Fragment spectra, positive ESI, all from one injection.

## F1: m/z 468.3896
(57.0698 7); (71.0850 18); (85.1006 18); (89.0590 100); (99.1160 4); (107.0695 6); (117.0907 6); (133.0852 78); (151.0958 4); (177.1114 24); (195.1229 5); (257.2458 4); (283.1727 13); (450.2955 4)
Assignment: [M+NH4]+ of C24H50O7; a weak lead is Hexaethylene glycol monododecyl ether, CCCCCCCCCCCCOCCOCCOCCOCCOCCOCCO or something close to it. Likely class: Organooxygen compounds. Confidence 0.55. Observed at 9.6 min.
Candidates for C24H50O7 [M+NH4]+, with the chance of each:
0.55 Hexaethylene glycol monododecyl ether, CCCCCCCCCCCCOCCOCCOCCOCCOCCOCCO
0.45 other
Peak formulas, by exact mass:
257.2458 = C16H33O2+
117.0907 = C6H13O2+
107.0695 = C4H11O3+
99.1160 = C7H15+
85.1006 = C6H13+
71.0850 = C5H11+
57.0698 = C4H9+

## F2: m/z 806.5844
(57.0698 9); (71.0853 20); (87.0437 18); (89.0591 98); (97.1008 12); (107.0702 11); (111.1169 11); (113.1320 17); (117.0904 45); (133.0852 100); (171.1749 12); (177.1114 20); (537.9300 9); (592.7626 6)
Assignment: [M+NH4]+ of C39H80O15; a weak lead is CCCCCCCCCCCOCCOCCOCCOCCOCCOCCOCCOCCOCCOCCOCCOCCOCCOCCO or something close to it. Likely class: Organooxygen compounds. Confidence 0.51. Observed at 9.6 min.
Candidates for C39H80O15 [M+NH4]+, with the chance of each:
0.39 CCCCCCCCCCCOCCOCCOCCOCCOCCOCCOCCOCCOCCOCCOCCOCCOCCOCCO
0.61 other
Peak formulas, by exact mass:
177.1114 = C8H17O4+
133.0852 = C6H13O3+
117.0904 = C6H13O2+
113.1320 = C8H17+
111.1169 = C8H15+
107.0702 = C4H11O3+
97.1008 = C7H13+
89.0591 = C4H9O2+
87.0437 = C4H7O2+
71.0853 = C5H11+
57.0698 = C4H9+

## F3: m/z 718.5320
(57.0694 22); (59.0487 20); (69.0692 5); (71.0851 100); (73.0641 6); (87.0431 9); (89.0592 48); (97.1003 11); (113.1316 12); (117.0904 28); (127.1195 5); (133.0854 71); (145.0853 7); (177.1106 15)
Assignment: Ion formula probably C35H76NO13+. Confidence 0.56. Observed at 9.6 min.
Candidates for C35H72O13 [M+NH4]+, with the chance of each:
0.21 CCCCCCCCOCC(C)OCC(C)OCC(C)OCCOCCOCCOCCOCCOCCOCCOCCOCCO (in silico)
0.79 other
Peak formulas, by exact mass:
177.1106 = C8H17O4+
145.0853 = C7H13O3+
133.0854 = C6H13O3+
117.0904 = C6H13O2+
113.1316 = C8H17+
97.1003 = C7H13+
89.0592 = C4H9O2+
87.0431 = C4H7O2+
73.0641 = C4H9O+
71.0851 = C5H11+
69.0692 = C5H9+
59.0487 = C3H7O+
57.0694 = C4H9+

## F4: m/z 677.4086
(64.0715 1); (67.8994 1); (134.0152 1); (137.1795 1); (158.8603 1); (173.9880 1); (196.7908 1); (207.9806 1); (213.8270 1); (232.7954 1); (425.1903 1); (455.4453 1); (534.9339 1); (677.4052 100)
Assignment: Ion formula probably C32H62NaO13+. Another ion of the same compound would help confirm this. Observed at 9.7 min.

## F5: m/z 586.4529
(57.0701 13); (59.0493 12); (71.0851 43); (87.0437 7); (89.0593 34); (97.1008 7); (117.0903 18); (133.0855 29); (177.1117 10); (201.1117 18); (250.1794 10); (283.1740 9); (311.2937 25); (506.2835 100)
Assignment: Ion formula probably C29H64NO10+. Confidence 0.58. Observed at 9.7 min.
Candidates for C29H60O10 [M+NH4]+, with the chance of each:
0.04 CCCCCCCCCOCCOCCOCCOCCOCCOCCOCCOCCOCCOCC (in silico)
0.03 CCCCCCCCCCCOCCOCCOCCOCCOCCOCCOCCOCCOCCO
0.03 CCCCCCOCCOCCOCCOCCOCCOCCOCCOCCOCCOCC(C)CC
0.03 CCCCCCCCCOCC(C)OCC(C)OCCOCCOCCOCCOCCOCCOCCO (in silico)
0.87 other
Peak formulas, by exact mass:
311.2937 = C20H39O2+
283.1740 = C12H27O7+
250.1794 = C15H24NO2+
201.1117 = C10H17O4+
177.1117 = C8H17O4+
133.0855 = C6H13O3+
117.0903 = C6H13O2+
97.1008 = C7H13+
89.0593 = C4H9O2+
87.0437 = C4H7O2+
71.0851 = C5H11+
59.0493 = C3H7O+
57.0701 = C4H9+

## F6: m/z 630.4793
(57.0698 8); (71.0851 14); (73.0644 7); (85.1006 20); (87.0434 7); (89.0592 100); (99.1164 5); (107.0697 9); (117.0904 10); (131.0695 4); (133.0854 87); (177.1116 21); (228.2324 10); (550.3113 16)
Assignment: [M+NH4]+ of C31H64O11; a weak lead is CCCCCCCCCCCOCCOCCOCCOCCOCCOCCOCCOCCOCCOCCO or something close to it. Likely class: Organooxygen compounds. Confidence 0.59. Observed at 9.8 min.
Candidates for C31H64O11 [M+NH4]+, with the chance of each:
0.59 CCCCCCCCCCCOCCOCCOCCOCCOCCOCCOCCOCCOCCOCCO
0.41 other
Peak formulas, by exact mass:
177.1116 = C8H17O4+
133.0854 = C6H13O3+
117.0904 = C6H13O2+
107.0697 = C4H11O3+
99.1164 = C7H15+
89.0592 = C4H9O2+
87.0434 = C4H7O2+
85.1006 = C6H13+
73.0644 = C4H9O+
71.0851 = C5H11+
57.0698 = C4H9+

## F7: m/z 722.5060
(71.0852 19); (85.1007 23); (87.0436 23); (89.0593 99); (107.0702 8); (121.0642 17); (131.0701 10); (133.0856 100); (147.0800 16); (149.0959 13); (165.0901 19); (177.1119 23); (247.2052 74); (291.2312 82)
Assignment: [M+NH4]+ of C37H68O12; a weak lead is CCCCCCCCCc1ccc(OCCOCCOCCOCCOCCOCCOCCOCCOCCOCCOCCO)cc1 or something close to it. Likely class: Phenol ethers. Confidence 0.52. Observed at 9.8 min.
Candidates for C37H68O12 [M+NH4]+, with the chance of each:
0.37 CCCCCCCCCc1ccc(OCCOCCOCCOCCOCCOCCOCCOCCOCCOCCOCCO)cc1
0.11 CCCCCCC(C)(C)c1ccc(OCCOCCOCCOCCOCCOCCOCCOCCOCCOCCOCCO)cc1
0.06 CCC(C)CCC(CC)c1ccc(OCCOCCOCCOCCOCCOCCOCCOCCOCCOCCOCCO)cc1
0.46 other
Peak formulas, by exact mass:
291.2312 = C19H31O2+
247.2052 = C17H27O+
177.1119 = C8H17O4+
165.0901 = C10H13O2+
149.0959 = C10H13O+
147.0800 = C10H11O+
133.0856 = C6H13O3+
131.0701 = C6H11O3+
121.0642 = C8H9O+
107.0702 = C4H11O3+
89.0593 = C4H9O2+
87.0436 = C4H7O2+
85.1007 = C6H13+
71.0852 = C5H11+

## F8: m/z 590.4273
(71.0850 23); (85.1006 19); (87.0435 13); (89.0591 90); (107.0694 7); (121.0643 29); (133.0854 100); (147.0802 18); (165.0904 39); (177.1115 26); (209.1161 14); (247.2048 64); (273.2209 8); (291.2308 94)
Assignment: [M+NH4]+ of C31H56O9; a weak lead is CCCCCCCCCc1ccc(OCCOCCOCCOCCOCCOCCOCCOCCO)cc1 or something close to it. Likely class: Phenol ethers. Confidence 0.52. Observed at 9.9 min.
Candidates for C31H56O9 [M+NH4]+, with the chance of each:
0.30 CCCCCCCCCc1ccc(OCCOCCOCCOCCOCCOCCOCCOCCO)cc1
0.20 CCCCCCC(C)(C)c1ccc(OCCOCCOCCOCCOCCOCCOCCOCCO)cc1
0.50 other
Peak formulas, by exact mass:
291.2308 = C19H31O2+
273.2209 = C19H29O+
247.2048 = C17H27O+
209.1161 = C12H17O3+
165.0904 = C10H13O2+
147.0802 = C10H11O+
121.0643 = C8H9O+
107.0694 = C4H11O3+
87.0435 = C4H7O2+
85.1006 = C6H13+
71.0850 = C5H11+

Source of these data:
Source given for the study: environmental samples
Mass spectrometer: LTQ Orbitrap Elite
Preparation in this study: Water extracted by PPL solid-phase extraction; aerosol collected on quartz fiber filters and extracted; LC-MS/MS in positive mode on LTQ Orbitrap Elite.
Latitude and longitude as deposited: 32.55 N, 117.08 W
Method: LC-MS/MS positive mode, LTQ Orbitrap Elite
Material: seawater or river water
Site: Tijuana River
Extract: PPL solid-phase extraction
Setting: river water (Tijuana River)
Title: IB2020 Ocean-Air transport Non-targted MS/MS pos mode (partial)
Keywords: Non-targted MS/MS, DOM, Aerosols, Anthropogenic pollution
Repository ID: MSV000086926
